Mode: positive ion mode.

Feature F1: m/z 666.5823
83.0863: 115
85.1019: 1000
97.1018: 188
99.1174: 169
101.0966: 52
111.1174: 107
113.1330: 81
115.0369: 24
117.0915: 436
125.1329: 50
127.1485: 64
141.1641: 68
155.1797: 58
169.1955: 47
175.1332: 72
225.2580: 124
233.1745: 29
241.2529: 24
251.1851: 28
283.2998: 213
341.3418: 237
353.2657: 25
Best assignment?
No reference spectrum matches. Formula candidates: C44H76NO3+ (93% of fragment height). If C44H76NO3+: fragments: 341.3418 C22H45O2+, 283.2998 C19H39O+, 225.2580 C16H33+, 175.1332 C9H19O3+, 169.1955 C12H25+, 155.1797 C11H23+, 141.1641 C10H21+, 127.1485 C9H19+, 125.1329 C9H17+, 117.0915 C6H13O2+, 113.1330 C8H17+, 111.1174 C8H15+, 101.0966 C6H13O+, 99.1174 C7H15+, 97.1018 C7H13+, 85.1019 C6H13+, 83.0863 C6H11+. RT = 740 s

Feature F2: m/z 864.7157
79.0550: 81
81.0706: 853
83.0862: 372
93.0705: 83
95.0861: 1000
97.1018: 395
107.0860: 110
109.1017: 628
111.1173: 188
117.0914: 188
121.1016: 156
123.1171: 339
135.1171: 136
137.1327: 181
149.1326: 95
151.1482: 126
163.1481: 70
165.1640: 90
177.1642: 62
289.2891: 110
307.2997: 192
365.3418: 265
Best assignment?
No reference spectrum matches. Formula: undetermined. Low-mass fragments fit 165.1640 C12H21+, 163.1481 C12H19+, 151.1482 C11H19+, 149.1326 C11H17+, 137.1327 C10H17+, 135.1171 C10H15+, 123.1171 C9H15+, 121.1016 C9H13+, 117.0914 C6H13O2+, 111.1173 C8H15+, 109.1017 C8H13+, 107.0860 C8H11+, 97.1018 C7H13+, 95.0861 C7H11+, 93.0705 C7H9+, 83.0862 C6H11+, 81.0706 C6H9+, 79.0550 C6H7+. RT = 758 s

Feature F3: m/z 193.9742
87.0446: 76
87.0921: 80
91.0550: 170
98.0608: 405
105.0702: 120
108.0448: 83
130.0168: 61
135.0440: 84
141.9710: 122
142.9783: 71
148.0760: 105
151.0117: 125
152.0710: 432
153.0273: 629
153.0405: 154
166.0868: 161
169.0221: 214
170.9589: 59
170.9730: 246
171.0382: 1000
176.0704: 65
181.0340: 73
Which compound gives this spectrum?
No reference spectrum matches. Formula: undetermined. RT = 857 s

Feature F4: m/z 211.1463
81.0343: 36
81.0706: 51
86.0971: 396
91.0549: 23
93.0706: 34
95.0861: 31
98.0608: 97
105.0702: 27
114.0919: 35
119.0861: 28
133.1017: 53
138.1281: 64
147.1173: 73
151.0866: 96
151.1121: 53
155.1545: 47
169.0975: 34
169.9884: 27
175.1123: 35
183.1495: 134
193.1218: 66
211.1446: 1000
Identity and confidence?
C11H19N2O2+; most likely C11H18N2O2 as [M+H]+. No structure assigned. Likely class: Carboxylic acids and derivatives. RT = 859 s.
Assigned peaks: m/z 81.0343 C5H5O+ | m/z 81.0706 C6H9+ | m/z 86.0971 C5H12N+ | m/z 91.0549 C7H7+ | m/z 93.0706 C7H9+ | m/z 95.0861 C7H11+ | m/z 98.0608 C5H8NO+ | m/z 105.0702 C8H9+ | m/z 114.0919 C6H12NO+ | m/z 119.0861 C9H11+ | m/z 133.1017 C10H13+ | m/z 138.1281 C9H16N+ | m/z 151.0866 C8H11N2O+ | m/z 151.1121 C10H15O+ | m/z 155.1545 C9H19N2+ | m/z 169.0975 C8H13N2O2+ | m/z 183.1495 C10H19N2O+ | m/z 211.1446 C11H19N2O2+ precursor

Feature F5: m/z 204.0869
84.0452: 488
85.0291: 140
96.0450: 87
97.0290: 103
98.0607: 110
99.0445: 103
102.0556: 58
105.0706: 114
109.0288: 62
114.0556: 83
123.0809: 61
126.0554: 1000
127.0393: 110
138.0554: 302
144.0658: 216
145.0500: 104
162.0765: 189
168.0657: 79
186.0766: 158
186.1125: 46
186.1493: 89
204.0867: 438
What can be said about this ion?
[M+H-H2O]+ of C8H15NO6; probably N-acetylglucosamine, CC(=O)NC1C(O)OC(CO)C(O)C1O or a near isomer. Likely class: Organooxygen compounds. RT = 867 s.
Assigned peaks: m/z 84.0452 C4H6NO+ | m/z 85.0291 C4H5O2+ | m/z 96.0450 C5H6NO+ | m/z 97.0290 C5H5O2+ | m/z 98.0607 C5H8NO+ | m/z 99.0445 C5H7O2+ | m/z 102.0556 C4H8NO2+ | m/z 109.0288 C6H5O2+ | m/z 114.0556 C5H8NO2+ | m/z 126.0554 C6H8NO2+ | m/z 127.0393 C6H7O3+ | m/z 138.0554 C7H8NO2+ | m/z 144.0658 C6H10NO3+ | m/z 145.0500 C6H9O4+ | m/z 162.0765 C6H12NO4+ | m/z 168.0657 C8H10NO3+ | m/z 186.0766 C8H12NO4+ | m/z 204.0867 C8H14NO5+ precursor
Chance of each structure for C8H15NO6 [M+H-H2O]+: N-acetylglucosamine, CC(=O)NC1C(O)OC(CO)C(O)C1O 0.24 | N-Acetyl-D-Mannosamine, CC(=O)NC(C=O)C(O)C(O)C(O)CO 0.05 | other 0.71

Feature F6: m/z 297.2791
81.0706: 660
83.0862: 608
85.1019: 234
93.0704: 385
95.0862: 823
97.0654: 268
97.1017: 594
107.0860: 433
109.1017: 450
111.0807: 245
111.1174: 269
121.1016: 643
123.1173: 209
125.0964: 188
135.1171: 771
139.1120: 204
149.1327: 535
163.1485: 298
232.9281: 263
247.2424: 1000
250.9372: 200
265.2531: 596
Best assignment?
C19H37O2+; most likely C19H36O2 as [M+H]+. No structure assigned. Likely class: Fatty Acyls. RT = 872 s.
Assigned peaks: m/z 81.0706 C6H9+ | m/z 83.0862 C6H11+ | m/z 85.1019 C6H13+ | m/z 93.0704 C7H9+ | m/z 95.0862 C7H11+ | m/z 97.0654 C6H9O+ | m/z 97.1017 C7H13+ | m/z 107.0860 C8H11+ | m/z 109.1017 C8H13+ | m/z 111.0807 C7H11O+ | m/z 111.1174 C8H15+ | m/z 121.1016 C9H13+ | m/z 123.1173 C9H15+ | m/z 125.0964 C8H13O+ | m/z 135.1171 C10H15+ | m/z 139.1120 C9H15O+ | m/z 149.1327 C11H17+ | m/z 163.1485 C12H19+ | m/z 247.2424 C18H31+ | m/z 265.2531 C18H33O+

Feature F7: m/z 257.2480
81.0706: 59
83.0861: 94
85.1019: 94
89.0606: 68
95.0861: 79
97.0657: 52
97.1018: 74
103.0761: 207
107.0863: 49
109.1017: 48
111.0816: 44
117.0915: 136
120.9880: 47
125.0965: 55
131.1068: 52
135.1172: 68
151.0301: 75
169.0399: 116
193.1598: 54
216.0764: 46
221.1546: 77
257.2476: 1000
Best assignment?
[M+H]+ of C16H32O2; a weak lead is Methyl pentadecanoate, CCCCCCCCCCCCCCC(=O)OC or something close to it. Likely class: Fatty Acyls. RT = 882 s.
Assigned peaks: m/z 81.0706 C6H9+ | m/z 83.0861 C6H11+ | m/z 85.1019 C6H13+ | m/z 95.0861 C7H11+ | m/z 97.0657 C6H9O+ | m/z 97.1018 C7H13+ | m/z 103.0761 C5H11O2+ | m/z 107.0863 C8H11+ | m/z 109.1017 C8H13+ | m/z 111.0816 C7H11O+ | m/z 117.0915 C6H13O2+ | m/z 125.0965 C8H13O+ | m/z 131.1068 C7H15O2+ | m/z 135.1172 C10H15+ | m/z 257.2476 C16H33O2+ precursor
Chance of each structure for C16H32O2 [M+H]+: Methyl pentadecanoate, CCCCCCCCCCCCCCC(=O)OC 0.69 | Palmitic acid, CCCCCCCCCCCCCCCC(=O)O 0.06 | other 0.25

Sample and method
Species: Mus musculus
Mass spectrometer: Q Exactive
Study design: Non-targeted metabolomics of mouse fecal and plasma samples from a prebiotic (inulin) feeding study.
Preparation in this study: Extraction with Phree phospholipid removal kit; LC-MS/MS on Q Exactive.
Treatment: inulin prebiotic
Extract: Phree phospholipid removal kit
Material: feces
Project: Plasma and Fecal Samples
Keywords: metabolomics, plasma
